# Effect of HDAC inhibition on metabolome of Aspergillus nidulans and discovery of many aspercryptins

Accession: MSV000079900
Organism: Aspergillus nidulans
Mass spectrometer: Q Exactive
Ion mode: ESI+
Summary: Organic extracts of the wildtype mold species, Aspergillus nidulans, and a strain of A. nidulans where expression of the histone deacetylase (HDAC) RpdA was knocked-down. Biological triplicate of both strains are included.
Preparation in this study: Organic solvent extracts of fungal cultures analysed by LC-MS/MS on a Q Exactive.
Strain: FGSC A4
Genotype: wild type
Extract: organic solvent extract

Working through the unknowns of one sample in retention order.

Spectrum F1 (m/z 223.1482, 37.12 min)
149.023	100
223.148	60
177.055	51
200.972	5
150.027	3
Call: Composition C17H19+; not identified further. May be an in-source fragment. Some main peaks are unassigned, so the spectrum may be mixed.

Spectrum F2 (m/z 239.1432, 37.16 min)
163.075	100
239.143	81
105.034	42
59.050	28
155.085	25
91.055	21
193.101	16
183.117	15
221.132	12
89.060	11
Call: Ion formula probably C17H19O+.
Fragment ions: 59.050 = C3H7O+ (loss of C14H12) | 91.055 = C7H7+ (loss of C10H12O) | 105.034 = C7H5O+ (loss of C10H14) | 155.085 = C12H11+ (loss of C5H8O) | 183.117 = C14H15+ (loss of C3H4O) | 193.101 = C15H13+ (loss of C2H6O) | 221.132 = C17H17+ (loss of H2O) | 239.143 = precursor

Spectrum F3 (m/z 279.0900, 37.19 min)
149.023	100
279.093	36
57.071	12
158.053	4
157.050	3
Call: By mass alone: 57.071 C4H9+. Ranked ion formulas (unconfirmed): C11H19O6S+ (85% of fragment height). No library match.

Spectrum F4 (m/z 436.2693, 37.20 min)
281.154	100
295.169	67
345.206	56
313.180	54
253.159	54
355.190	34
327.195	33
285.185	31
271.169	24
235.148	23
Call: C24H38NO6+; most likely C24H34O6 as [M+NH4]+. No structure assigned. Some main peaks are unassigned, so the spectrum may be mixed.

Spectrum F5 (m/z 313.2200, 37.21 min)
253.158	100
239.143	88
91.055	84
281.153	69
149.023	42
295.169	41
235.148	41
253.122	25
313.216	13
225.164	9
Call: By mass alone: 91.055 C7H7+. No confident formula. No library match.

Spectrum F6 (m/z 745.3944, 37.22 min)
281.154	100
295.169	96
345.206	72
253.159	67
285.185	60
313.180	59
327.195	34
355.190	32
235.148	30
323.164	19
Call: Ion formula probably C44H57O10+.
Fragment ions: 235.148 = C18H19+ | 253.159 = C18H21O+ | 281.154 = C19H21O2+ | 285.185 = C19H25O2+ | 295.169 = C20H23O2+ | 313.180 = C20H25O3+ | 323.164 = C21H23O3+ | 327.195 = C21H27O3+ | 345.206 = C21H29O4+ | 355.190 = C22H27O4+

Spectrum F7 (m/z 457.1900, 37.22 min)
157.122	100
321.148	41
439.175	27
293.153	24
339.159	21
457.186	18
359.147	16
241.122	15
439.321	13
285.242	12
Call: Reads as calcium adduct ion (CaC16H37N2O8S+).

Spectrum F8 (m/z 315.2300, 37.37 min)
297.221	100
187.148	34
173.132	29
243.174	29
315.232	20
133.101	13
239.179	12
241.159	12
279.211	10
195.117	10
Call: Ion formula probably C21H31O2+.
Fragment ions: 133.101 = C10H13+ (loss of C11H18O2) | 173.132 = C13H17+ (loss of C8H14O2) | 187.148 = C14H19+ (loss of C7H12O2) | 239.179 = C18H23+ (loss of C3H8O2) | 241.159 = C17H21O+ (loss of C4H10O) | 243.174 = C17H23O+ (loss of C4H8O) | 279.211 = C21H27+ (loss of 2 H2O) | 297.221 = C21H29O+ (loss of H2O) | 315.232 = precursor

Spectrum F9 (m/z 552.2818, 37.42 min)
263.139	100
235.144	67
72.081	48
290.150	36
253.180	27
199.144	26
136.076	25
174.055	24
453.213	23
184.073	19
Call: C29H38N5O6+; most likely C29H37N5O6 as [M+H]+. No structure assigned. Likely class: Carboxylic acids and derivatives.
Fragment ions: 72.081 = C4H10N+ | 136.076 = C8H10NO+ | 174.055 = C10H8NO2+ | 184.073 = C9H12O4+• | 199.144 = C10H19N2O2+ | 235.144 = C13H19N2O2+ | 253.180 = C15H25O3+ | 290.150 = C15H20N3O3+ | 453.213 = C24H29N4O5+ (loss of C5H9NO)

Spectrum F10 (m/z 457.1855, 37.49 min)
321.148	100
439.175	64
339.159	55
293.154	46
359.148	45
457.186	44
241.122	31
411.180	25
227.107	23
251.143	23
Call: Reads as calcium adduct ion (CaC16H35NO11+).

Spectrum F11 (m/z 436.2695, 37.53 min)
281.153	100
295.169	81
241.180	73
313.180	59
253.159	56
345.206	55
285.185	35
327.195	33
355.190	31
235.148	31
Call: C24H38NO6+; most likely C24H34O6 as [M+NH4]+. No structure assigned. Likely class: Prenol lipids.
Fragment ions: 235.148 = C18H19+ | 241.180 = C14H25O3+ (loss of C10H13NO3) | 285.185 = C19H25O2+ (loss of C5H13NO4) | 327.195 = C21H27O3+ (loss of C3H11NO3) | 345.206 = C21H29O4+ (loss of C3H9NO2) | 355.190 = C22H27O4+ (loss of C2H11NO2)

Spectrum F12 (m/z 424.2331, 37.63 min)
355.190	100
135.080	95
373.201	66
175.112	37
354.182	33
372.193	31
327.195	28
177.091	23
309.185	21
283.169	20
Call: C22H34NO7+; most likely C22H30O7 as [M+NH4]+. No structure assigned.
Fragment ions: 135.080 = C9H11O+ | 175.112 = C12H15O+ | 177.091 = C11H13O2+ | 283.169 = C19H23O2+ (loss of C3H11NO5) | 309.185 = C21H25O2+ (loss of CH9NO5) | 327.195 = C21H27O3+ (loss of CH7NO4) | 354.182 = C22H26O4+• | 372.193 = C22H28O5+•

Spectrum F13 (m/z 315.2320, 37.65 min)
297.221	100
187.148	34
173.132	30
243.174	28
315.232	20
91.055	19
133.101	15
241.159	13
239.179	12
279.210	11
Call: Composition C21H31O2+; not identified further. This ion alone may not settle the call.
Fragment ions: 91.055 = C7H7+ | 133.101 = C10H13+ (loss of C11H18O2) | 173.132 = C13H17+ (loss of C8H14O2) | 187.148 = C14H19+ (loss of C7H12O2) | 239.179 = C18H23+ (loss of C3H8O2) | 241.159 = C17H21O+ (loss of C4H10O) | 243.174 = C17H23O+ (loss of C4H8O) | 279.210 = C21H27+ (loss of 2 H2O) | 315.232 = precursor

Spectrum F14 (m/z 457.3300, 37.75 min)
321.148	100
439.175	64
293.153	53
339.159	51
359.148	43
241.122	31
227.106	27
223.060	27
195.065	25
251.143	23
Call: Ion formula probably C29H45O4+. This ion alone may not settle the call. Some main peaks are unassigned, so the spectrum may be mixed.

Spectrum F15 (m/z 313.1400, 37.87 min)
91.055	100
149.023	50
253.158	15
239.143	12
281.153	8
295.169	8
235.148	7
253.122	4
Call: By mass alone: 91.055 C7H7+. Ranked ion formulas (unconfirmed): C14H21N2O6+ (43% of fragment height). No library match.
